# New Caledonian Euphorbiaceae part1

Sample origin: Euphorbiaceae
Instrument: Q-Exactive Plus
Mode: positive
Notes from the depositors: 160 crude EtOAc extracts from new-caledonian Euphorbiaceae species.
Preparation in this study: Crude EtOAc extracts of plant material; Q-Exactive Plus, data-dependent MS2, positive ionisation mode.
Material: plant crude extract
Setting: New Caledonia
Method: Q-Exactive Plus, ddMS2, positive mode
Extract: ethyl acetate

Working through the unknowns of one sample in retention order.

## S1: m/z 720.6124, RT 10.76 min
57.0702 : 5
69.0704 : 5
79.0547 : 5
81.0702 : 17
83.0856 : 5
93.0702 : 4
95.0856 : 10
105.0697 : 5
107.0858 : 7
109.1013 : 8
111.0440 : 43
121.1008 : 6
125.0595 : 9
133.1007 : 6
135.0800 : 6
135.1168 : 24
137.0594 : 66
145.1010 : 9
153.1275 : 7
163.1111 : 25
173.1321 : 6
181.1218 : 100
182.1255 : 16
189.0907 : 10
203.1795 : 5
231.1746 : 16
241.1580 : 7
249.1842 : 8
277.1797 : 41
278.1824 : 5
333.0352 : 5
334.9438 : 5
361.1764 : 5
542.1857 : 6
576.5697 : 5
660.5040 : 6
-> Fragments with one fitting formula: 173.1321 C13H17+, 153.1275 C10H17O+, 125.0595 C7H9O2+, 111.0440 C6H7O2+, 109.1013 C8H13+, 107.0858 C8H11+, 95.0856 C7H11+, 83.0856 C6H11+, 81.0702 C6H9+, 57.0702 C4H9+.

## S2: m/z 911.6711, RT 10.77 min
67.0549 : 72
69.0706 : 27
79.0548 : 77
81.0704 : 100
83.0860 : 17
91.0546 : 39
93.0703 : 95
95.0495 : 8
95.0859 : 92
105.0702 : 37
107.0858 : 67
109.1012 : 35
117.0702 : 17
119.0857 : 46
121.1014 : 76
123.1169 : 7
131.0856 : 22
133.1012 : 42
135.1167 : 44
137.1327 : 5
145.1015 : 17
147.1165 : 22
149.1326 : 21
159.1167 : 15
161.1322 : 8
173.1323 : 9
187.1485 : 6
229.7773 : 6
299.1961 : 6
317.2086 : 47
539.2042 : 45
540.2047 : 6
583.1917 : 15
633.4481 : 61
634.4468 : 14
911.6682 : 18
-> Fragments with one fitting formula: 173.1323 C13H17+, 161.1322 C12H17+, 159.1167 C12H15+, 149.1326 C11H17+, 137.1327 C10H17+, 131.0856 C10H11+, 119.0857 C9H11+, 117.0702 C9H9+, 109.1012 C8H13+, 107.0858 C8H11+, 105.0702 C8H9+, 95.0859 C7H11+, 95.0495 C6H7O+, 93.0703 C7H9+, 91.0546 C7H7+, 83.0860 C6H11+, 81.0704 C6H9+, 79.0548 C6H7+, 67.0549 C5H7+.

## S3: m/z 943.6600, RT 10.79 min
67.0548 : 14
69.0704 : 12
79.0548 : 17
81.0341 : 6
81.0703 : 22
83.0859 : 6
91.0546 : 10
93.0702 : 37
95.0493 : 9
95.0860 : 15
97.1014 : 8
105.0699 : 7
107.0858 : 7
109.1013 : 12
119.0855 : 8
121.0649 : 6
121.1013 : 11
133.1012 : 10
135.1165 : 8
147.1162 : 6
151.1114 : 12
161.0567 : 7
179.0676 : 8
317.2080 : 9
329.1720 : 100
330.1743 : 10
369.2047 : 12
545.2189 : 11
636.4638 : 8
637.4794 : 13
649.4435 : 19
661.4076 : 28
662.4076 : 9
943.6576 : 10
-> Fragments with one fitting formula: 121.0649 C8H9O+, 119.0855 C9H11+, 109.1013 C8H13+, 107.0858 C8H11+, 105.0699 C8H9+, 97.1014 C7H13+, 95.0860 C7H11+, 95.0493 C6H7O+, 93.0702 C7H9+, 91.0546 C7H7+, 83.0859 C6H11+, 81.0703 C6H9+, 81.0341 C5H5O+, 79.0548 C6H7+, 69.0704 C5H9+, 67.0548 C5H7+.

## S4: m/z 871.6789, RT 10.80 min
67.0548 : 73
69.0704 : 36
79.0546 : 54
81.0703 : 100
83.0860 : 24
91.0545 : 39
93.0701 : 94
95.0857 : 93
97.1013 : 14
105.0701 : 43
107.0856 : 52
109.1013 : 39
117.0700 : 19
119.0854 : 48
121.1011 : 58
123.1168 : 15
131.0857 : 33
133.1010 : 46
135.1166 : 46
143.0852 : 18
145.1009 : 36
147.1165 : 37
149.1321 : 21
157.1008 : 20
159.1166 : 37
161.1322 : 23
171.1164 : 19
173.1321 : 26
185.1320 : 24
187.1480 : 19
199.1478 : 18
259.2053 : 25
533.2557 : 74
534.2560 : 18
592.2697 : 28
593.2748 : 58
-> Fragments with one fitting formula: 173.1321 C13H17+, 171.1164 C13H15+, 161.1322 C12H17+, 159.1166 C12H15+, 157.1008 C12H13+, 149.1321 C11H17+, 143.0852 C11H11+, 131.0857 C10H11+, 119.0854 C9H11+, 117.0700 C9H9+, 109.1013 C8H13+, 107.0856 C8H11+, 105.0701 C8H9+, 97.1013 C7H13+, 95.0857 C7H11+, 93.0701 C7H9+, 91.0545 C7H7+, 83.0860 C6H11+, 81.0703 C6H9+, 79.0546 C6H7+, 69.0704 C5H9+, 67.0548 C5H7+.

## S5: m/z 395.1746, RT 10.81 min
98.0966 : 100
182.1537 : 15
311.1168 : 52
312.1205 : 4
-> Fragments with one fitting formula: 98.0966 C6H12N+.

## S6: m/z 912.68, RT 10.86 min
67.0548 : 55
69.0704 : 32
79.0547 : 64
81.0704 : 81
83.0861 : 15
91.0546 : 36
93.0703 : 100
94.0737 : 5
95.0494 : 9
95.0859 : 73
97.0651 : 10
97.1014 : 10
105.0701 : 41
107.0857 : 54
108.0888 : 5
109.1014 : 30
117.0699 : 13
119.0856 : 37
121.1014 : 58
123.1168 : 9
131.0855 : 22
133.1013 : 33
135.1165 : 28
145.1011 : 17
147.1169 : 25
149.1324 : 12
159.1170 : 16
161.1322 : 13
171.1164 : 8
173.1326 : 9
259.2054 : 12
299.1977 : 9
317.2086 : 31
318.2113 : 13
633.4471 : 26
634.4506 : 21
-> Fragments with one fitting formula: 173.1326 C13H17+, 161.1322 C12H17+, 159.1170 C12H15+, 149.1324 C11H17+, 131.0855 C10H11+, 119.0856 C9H11+, 117.0699 C9H9+, 109.1014 C8H13+, 107.0857 C8H11+, 105.0701 C8H9+, 97.1014 C7H13+, 97.0651 C6H9O+, 95.0859 C7H11+, 95.0494 C6H7O+, 93.0703 C7H9+, 91.0546 C7H7+, 83.0861 C6H11+, 81.0704 C6H9+, 79.0547 C6H7+, 69.0704 C5H9+, 67.0548 C5H7+.

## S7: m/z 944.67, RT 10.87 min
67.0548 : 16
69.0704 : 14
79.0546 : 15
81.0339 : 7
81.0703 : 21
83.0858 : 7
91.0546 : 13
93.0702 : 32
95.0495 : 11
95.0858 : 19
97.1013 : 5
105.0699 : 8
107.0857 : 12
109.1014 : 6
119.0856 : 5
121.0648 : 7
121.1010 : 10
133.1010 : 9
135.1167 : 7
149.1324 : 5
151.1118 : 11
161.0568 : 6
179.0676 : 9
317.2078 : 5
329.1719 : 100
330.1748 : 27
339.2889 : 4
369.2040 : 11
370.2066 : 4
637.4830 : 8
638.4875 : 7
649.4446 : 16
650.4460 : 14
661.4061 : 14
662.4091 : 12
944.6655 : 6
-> C57H92NaO9+; most likely C57H92O9 as [M+Na]+. No structure assigned. The selected precursor is its M+1 isotope peak. Confidence 0.78.

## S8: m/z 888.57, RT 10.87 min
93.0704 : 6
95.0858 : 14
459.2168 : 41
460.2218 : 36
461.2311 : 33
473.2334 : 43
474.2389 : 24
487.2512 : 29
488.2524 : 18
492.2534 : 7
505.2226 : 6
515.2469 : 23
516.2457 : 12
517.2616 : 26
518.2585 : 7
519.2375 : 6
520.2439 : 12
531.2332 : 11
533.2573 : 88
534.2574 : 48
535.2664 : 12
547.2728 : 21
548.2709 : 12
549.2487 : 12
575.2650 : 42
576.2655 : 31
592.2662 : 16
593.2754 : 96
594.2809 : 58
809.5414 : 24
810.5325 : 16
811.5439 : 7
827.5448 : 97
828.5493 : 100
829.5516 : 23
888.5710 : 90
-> C55H75N4O6+; most likely C55H74N4O6 as [M+H]+. No structure assigned. Likely class: Tetrapyrroles and derivatives. The selected precursor is its M+1 isotope peak. Confidence 0.81.

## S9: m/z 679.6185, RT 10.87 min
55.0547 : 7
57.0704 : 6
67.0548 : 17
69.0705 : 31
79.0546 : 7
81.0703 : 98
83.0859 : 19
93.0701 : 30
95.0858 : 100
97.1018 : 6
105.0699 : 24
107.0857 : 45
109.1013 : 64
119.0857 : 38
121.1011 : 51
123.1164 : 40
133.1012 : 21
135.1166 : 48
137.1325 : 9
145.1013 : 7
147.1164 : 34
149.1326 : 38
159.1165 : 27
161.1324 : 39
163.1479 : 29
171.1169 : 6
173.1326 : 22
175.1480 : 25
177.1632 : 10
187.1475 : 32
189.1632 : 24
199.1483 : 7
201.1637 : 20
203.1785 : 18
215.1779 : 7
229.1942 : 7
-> Fragments with one fitting formula: 173.1326 C13H17+, 171.1169 C13H15+, 163.1479 C12H19+, 161.1324 C12H17+, 159.1165 C12H15+, 149.1326 C11H17+, 137.1325 C10H17+, 119.0857 C9H11+, 109.1013 C8H13+, 107.0857 C8H11+, 105.0699 C8H9+, 97.1018 C7H13+, 95.0858 C7H11+, 93.0701 C7H9+, 83.0859 C6H11+, 81.0703 C6H9+, 79.0546 C6H7+, 69.0705 C5H9+, 67.0548 C5H7+, 57.0704 C4H9+, 55.0547 C4H7+.

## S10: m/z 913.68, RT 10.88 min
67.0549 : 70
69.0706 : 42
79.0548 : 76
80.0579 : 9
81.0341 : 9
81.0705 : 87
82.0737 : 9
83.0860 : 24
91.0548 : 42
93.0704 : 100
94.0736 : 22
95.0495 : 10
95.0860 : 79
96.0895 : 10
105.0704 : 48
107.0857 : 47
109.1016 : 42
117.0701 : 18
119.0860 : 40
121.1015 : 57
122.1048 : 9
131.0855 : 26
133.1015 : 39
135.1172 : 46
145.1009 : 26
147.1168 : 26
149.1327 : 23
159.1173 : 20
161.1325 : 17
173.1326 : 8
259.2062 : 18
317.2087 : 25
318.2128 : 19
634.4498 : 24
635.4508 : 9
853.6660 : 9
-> Fragments with one fitting formula: 173.1326 C13H17+, 161.1325 C12H17+, 159.1173 C12H15+, 149.1327 C11H17+, 131.0855 C10H11+, 119.0860 C9H11+, 117.0701 C9H9+, 109.1016 C8H13+, 107.0857 C8H11+, 105.0704 C8H9+, 95.0860 C7H11+, 95.0495 C6H7O+, 93.0704 C7H9+, 91.0548 C7H7+, 83.0860 C6H11+, 81.0705 C6H9+, 81.0341 C5H5O+, 79.0548 C6H7+, 69.0706 C5H9+, 67.0549 C5H7+.

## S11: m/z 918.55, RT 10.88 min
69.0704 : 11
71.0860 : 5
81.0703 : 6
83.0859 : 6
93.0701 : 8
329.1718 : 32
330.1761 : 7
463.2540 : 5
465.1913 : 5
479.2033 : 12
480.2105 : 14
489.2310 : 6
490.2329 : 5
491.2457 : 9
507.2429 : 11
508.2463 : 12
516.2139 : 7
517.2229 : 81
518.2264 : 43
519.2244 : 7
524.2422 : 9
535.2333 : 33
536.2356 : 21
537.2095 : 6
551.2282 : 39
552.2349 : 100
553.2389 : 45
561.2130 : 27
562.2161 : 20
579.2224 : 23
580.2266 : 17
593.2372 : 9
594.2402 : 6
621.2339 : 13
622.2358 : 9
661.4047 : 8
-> Fragments with one fitting formula: 93.0701 C7H9+, 83.0859 C6H11+, 81.0703 C6H9+, 71.0860 C5H11+, 69.0704 C5H9+.

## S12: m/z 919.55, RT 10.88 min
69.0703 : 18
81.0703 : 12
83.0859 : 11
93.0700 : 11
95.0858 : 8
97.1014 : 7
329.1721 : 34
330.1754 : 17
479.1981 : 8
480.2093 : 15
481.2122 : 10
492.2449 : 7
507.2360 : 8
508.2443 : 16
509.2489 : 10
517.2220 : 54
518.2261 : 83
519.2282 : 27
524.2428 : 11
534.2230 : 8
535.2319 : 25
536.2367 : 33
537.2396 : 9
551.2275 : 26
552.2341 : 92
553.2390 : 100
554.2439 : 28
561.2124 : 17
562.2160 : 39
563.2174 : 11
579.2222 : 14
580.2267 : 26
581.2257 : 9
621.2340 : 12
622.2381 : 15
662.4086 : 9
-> Best ion formula, uncertain: C55H73N4O8+. The selected precursor is its M+2 isotope peak. Confidence 0.68.

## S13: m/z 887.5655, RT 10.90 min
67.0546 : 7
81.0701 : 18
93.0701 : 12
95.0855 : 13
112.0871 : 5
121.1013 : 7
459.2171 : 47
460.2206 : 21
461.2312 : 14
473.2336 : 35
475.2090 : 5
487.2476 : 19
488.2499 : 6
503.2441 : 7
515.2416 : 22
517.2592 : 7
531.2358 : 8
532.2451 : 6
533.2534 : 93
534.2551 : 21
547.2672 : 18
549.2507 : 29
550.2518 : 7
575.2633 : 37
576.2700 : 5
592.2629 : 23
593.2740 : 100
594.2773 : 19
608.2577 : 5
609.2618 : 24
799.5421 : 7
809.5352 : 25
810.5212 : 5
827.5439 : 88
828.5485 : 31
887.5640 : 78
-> Fragments with one fitting formula: 95.0855 C7H11+, 93.0701 C7H9+, 81.0701 C6H9+, 67.0546 C5H7+.

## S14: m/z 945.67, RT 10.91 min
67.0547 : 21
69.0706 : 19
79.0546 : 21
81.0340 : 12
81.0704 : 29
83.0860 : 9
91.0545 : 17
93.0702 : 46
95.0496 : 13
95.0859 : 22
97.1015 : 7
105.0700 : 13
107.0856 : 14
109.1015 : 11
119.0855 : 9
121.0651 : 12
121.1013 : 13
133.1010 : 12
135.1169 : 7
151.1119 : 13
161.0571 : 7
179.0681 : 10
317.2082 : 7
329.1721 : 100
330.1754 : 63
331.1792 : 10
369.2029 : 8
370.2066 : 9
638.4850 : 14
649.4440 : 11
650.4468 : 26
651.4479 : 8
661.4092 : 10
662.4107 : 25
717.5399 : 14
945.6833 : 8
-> C57H92NaO9+; most likely C57H92O9 as [M+Na]+. No structure assigned. The selected precursor is its M+2 isotope peak. Confidence 0.79.

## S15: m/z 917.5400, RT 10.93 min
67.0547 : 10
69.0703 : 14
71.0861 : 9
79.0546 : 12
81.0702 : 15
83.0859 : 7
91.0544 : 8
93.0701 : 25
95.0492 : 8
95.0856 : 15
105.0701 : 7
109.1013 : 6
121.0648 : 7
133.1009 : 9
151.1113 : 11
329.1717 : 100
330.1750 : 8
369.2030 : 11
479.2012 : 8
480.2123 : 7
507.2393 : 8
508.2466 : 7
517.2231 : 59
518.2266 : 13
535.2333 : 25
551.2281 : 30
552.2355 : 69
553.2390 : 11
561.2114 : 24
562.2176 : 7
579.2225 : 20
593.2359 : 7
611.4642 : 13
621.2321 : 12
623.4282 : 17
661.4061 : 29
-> Fragments with one fitting formula: 121.0648 C8H9O+, 109.1013 C8H13+, 105.0701 C8H9+, 95.0856 C7H11+, 95.0492 C6H7O+, 93.0701 C7H9+, 91.0544 C7H7+, 83.0859 C6H11+, 81.0702 C6H9+, 79.0546 C6H7+, 71.0861 C5H11+, 69.0703 C5H9+, 67.0547 C5H7+.

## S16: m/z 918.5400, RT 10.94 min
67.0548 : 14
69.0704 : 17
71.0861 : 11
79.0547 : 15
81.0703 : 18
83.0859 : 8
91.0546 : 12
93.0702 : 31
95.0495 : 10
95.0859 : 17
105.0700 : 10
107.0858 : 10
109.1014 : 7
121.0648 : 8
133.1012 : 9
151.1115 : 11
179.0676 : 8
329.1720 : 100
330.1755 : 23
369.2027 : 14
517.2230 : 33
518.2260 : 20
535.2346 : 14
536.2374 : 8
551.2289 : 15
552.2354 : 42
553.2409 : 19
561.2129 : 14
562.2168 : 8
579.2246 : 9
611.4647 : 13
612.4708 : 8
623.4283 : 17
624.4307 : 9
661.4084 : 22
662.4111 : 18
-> Fragments with one fitting formula: 121.0648 C8H9O+, 109.1014 C8H13+, 107.0858 C8H11+, 105.0700 C8H9+, 95.0859 C7H11+, 95.0495 C6H7O+, 93.0702 C7H9+, 91.0546 C7H7+, 83.0859 C6H11+, 81.0703 C6H9+, 79.0547 C6H7+, 71.0861 C5H11+, 69.0704 C5H9+, 67.0548 C5H7+.
